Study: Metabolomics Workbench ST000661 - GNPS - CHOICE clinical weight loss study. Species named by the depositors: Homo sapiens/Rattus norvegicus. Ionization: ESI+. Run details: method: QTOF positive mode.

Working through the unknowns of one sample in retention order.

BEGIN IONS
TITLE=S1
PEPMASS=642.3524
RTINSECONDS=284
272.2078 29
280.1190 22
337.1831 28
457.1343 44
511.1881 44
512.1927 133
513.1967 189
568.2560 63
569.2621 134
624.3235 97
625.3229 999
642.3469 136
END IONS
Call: Candidate ion formulas, none certain: C32H52NO12+ (score 0.35, explains 77%).

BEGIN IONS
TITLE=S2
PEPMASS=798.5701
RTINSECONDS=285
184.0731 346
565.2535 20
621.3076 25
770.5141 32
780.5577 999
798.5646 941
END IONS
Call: Ion C44H81NO9P+, likely [M+H]+ of C44H80NO9P; structure open. Likely class: Glycerophospholipids. Confidence 0.88.
Peak formulas, by exact mass: 798.5646 precursor | 780.5577 C44H79NO8P+ (loss of H2O) | 184.0731 C5H15NO4P+

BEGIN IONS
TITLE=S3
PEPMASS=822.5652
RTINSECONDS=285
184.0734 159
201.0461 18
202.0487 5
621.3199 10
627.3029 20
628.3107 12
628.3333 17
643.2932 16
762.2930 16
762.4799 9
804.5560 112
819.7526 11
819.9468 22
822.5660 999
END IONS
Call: Likely the lipid PC 38:6;O (C46H80NO9P, [M+H]+). This scan alone may not settle the call. Confidence 0.77.
Peak formulas, by exact mass: 822.5660 precursor | 804.5560 C46H79NO8P+ (loss of H2O) | 184.0734 C5H15NO4P+
